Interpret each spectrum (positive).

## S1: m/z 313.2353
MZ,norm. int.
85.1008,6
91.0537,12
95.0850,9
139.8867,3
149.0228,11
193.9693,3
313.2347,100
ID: C16H34NaO4+; most likely C16H34O4 as [M+Na]+. No structure assigned. This ion alone may not settle the call. Retention 16.2 min.
Peaks:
- 313.2347 precursor
- 95.0850 C7H11+
- 91.0537 C7H7+
- 85.1008 C6H13+

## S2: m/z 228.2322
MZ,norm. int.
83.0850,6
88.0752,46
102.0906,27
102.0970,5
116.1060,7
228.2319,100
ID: [M+H]+ of C14H29NO; probably Tetradecanamide, CCCCCCCCCCCCCC(N)=O or a near isomer. Likely class: Fatty Acyls. Retention 17.0 min.
Structure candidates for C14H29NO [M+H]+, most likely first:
- Tetradecanamide, CCCCCCCCCCCCCC(N)=O 0.74
- N-methyltridecanamide, CCCCCCCCCCCCC(=O)NC 0.04
- not listed 0.22
Peaks:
- 228.2319 precursor
- 116.1060 C6H14NO+
- 102.0906 C5H12NO+
- 88.0752 C4H10NO+
- 83.0850 C6H11+

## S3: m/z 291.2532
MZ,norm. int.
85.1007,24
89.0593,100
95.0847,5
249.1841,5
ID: C16H35O4+; most likely C16H34O4 as [M+H]+. No structure assigned. Likely class: Organooxygen compounds. Retention 16.3 min.
Structure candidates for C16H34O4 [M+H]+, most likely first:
- 2-[2-(2-decoxyethoxy)ethoxy]ethanol, CCCCCCCCCCOCCOCCOCCO 0.14
- 1-[2-(2-hydroxyethoxy)ethoxy]dodecan-2-ol, CCCCCCCCCCC(O)COCCOCCO 0.04
- 2-[2-[2-(7-methylnonoxy)ethoxy]ethoxy]ethanol, CCC(C)CCCCCCOCCOCCOCCO 0.03
- not listed 0.79
Peaks:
- 95.0847 C7H11+
- 85.1007 C6H13+

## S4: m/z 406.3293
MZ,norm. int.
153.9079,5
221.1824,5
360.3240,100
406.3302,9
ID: Best ion formula, uncertain: C23H45NNaO3+. Retention 17.3 min.

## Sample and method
Organism: Sorghum bicolor
Instrument: Orbitrap Fusion
Study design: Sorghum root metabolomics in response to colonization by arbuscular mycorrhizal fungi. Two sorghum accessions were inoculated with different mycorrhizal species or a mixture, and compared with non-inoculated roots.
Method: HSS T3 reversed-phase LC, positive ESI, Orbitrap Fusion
Strain: accession PI56
Material: root
Dataset: Sorghum Root Metabolomics
